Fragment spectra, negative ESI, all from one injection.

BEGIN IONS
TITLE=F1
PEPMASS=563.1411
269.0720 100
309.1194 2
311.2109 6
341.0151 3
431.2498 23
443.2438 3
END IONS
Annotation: Formula candidates: C18H33N2O14P2-, score 0.49. The spectrum may be mixed. RT 81.5 min. CE 35.

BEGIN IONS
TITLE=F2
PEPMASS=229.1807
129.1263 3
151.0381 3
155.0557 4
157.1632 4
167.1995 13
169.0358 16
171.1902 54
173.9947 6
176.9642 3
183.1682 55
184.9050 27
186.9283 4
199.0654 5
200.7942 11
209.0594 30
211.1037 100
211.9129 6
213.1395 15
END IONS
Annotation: Ion formula probably C13H25O3-. Much of the strong signal is not assigned to this ion. RT 81.4 min. CE 35.

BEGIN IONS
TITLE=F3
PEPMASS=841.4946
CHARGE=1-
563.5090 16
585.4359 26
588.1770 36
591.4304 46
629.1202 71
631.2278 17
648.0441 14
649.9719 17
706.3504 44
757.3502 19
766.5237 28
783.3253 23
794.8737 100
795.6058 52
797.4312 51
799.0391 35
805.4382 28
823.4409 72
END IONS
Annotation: Ion formula probably C44H73O15-. Much of the strong signal is not assigned to this ion. RT 85.1 min. CE 35.

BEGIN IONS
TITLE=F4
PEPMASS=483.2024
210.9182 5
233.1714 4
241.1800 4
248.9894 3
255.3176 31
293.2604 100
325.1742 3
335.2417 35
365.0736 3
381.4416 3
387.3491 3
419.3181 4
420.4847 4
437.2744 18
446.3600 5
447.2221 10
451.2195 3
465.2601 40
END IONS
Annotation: Ion formula probably C27H31O8-. Much of the strong signal is not assigned to this ion. RT 81.9 min. CE 35.

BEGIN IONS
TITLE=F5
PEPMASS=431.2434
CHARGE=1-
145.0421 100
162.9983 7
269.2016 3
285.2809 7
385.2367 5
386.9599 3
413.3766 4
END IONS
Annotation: Ion formula probably C25H35O6-. Much of the strong signal is not assigned to this ion. RT 83.7 min. CE 35.

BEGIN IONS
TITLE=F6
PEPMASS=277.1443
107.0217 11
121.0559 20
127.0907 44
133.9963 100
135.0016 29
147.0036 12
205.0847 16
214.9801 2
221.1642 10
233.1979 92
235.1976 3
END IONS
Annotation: Ion formula probably C16H21O4-. Much of the strong signal is not assigned to this ion. RT 85.2 min. CE 35.

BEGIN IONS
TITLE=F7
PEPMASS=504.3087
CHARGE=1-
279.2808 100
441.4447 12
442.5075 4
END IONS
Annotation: Formula candidates: C28H46N3OS2-, score 0.21. RT 82.7 min. CE 35.

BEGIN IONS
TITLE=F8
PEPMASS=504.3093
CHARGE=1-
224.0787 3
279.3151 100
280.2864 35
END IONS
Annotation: Ion formula probably C25H47NO7P-. RT 84.6 min. CE 35.

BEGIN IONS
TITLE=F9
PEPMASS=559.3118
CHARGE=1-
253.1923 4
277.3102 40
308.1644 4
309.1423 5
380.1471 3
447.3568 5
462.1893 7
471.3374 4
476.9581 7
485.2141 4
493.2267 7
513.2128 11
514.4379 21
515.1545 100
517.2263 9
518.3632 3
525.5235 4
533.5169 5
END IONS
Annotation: Ion formula probably C28H47O11-. Much of the strong signal is not assigned to this ion. RT 81.7 min. CE 35.

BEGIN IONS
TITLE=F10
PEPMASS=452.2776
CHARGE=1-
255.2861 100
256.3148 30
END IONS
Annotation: Ion formula probably C21H43NO7P-. Much of the strong signal is not assigned to this ion. RT 84.4 min. CE 35.

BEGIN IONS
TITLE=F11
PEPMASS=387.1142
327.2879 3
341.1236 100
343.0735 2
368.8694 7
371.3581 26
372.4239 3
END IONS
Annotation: Formula candidates: C23H16FN2O3-, score 0.16. RT 81.3 min. CE 35.

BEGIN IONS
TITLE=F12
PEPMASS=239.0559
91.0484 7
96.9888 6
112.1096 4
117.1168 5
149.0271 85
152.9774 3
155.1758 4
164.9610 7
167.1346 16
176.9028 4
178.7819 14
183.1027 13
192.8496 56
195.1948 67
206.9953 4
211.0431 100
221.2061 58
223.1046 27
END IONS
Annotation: Ion formula probably C11H11O6-. Much of the strong signal is not assigned to this ion. RT 81.3 min. CE 35.

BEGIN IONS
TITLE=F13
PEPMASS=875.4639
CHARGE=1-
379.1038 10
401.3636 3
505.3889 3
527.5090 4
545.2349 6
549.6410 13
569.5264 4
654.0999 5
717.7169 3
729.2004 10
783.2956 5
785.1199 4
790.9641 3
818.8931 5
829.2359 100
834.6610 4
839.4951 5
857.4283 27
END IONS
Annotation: Ion formula probably C43H71O18-. Much of the strong signal is not assigned to this ion. RT 85.1 min. CE 35.

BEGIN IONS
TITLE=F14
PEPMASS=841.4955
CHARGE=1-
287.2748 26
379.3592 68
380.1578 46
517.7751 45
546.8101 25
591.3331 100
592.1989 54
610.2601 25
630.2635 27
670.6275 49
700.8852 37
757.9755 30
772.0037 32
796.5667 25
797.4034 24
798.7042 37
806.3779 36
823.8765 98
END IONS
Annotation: Ion formula probably C44H73O15-. Much of the strong signal is not assigned to this ion. RT 84.9 min. CE 35.

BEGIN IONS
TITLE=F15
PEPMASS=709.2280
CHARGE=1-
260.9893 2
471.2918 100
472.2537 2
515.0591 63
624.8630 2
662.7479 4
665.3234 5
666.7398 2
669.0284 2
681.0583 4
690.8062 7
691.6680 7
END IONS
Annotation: Formula candidates: C33H42O15P-, score 0.25. RT 81.6 min. CE 35.

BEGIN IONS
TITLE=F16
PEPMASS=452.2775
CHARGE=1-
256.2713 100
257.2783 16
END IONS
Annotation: Ion formula probably C21H43NO7P-. RT 84.3 min. CE 35.

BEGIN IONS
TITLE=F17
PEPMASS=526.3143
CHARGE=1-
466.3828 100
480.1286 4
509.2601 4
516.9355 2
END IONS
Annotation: Ion formula probably C24H49NO9P-. Much of the strong signal is not assigned to this ion. RT 83.6 min. CE 35.

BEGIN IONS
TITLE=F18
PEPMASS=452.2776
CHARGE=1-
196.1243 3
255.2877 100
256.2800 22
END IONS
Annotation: Ion formula probably C21H43NO7P-. Much of the strong signal is not assigned to this ion. RT 84.4 min. CE 35.

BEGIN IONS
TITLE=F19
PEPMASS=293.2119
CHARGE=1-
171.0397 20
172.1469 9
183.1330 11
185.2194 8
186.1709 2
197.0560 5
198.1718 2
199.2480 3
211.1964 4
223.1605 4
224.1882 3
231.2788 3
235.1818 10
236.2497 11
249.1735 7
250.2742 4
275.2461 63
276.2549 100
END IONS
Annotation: Ion formula probably C18H29O3-. Much of the strong signal is not assigned to this ion. RT 83.2 min. CE 35.

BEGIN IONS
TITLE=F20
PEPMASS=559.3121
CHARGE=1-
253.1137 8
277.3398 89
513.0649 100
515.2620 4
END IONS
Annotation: Ion formula probably C28H47O11-. Much of the strong signal is not assigned to this ion. RT 81.9 min. CE 35.

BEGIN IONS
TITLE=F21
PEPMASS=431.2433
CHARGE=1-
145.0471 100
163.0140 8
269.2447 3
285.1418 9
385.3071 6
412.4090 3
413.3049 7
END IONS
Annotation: Ion formula probably C25H35O6-. Much of the strong signal is not assigned to this ion. RT 83.7 min. CE 35.

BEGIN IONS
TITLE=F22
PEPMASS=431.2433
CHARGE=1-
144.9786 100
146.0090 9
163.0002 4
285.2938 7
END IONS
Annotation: Formula candidates: C25H35O6-, score 0.52. RT 82.1 min. CE 35.

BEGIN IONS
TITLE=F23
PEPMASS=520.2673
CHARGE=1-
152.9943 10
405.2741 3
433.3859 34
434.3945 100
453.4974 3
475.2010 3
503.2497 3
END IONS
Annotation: Ion formula probably C24H43NO9P-. Much of the strong signal is not assigned to this ion. RT 84.0 min. CE 35.

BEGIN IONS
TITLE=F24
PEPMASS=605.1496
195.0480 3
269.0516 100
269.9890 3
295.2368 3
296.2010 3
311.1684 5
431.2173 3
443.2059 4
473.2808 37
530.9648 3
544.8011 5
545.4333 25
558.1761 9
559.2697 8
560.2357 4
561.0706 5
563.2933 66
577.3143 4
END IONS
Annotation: Ion formula probably C28H29O15-. This scan alone may not settle the call. Much of the strong signal is not assigned to this ion. RT 83.7 min. CE 35.

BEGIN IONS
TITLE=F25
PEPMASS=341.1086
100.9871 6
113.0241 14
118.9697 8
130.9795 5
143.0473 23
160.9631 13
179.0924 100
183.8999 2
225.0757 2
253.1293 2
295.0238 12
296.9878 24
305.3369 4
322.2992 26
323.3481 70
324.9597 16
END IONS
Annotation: Ion formula probably C12H21O11-. Much of the strong signal is not assigned to this ion. RT 82.0 min. CE 35.

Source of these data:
Listed for the study as a whole: Petroselinum crispum, blank sample
Mass spectrometer: LTQ-FT (Thermo Fisher Scientific)
Sample: treatment: cultivation shelf grown, 34S labeled; cultivar: Paramount; tissue: shoot; organism: Petroselinum crispum
Title: LC-MS analysis of parsley
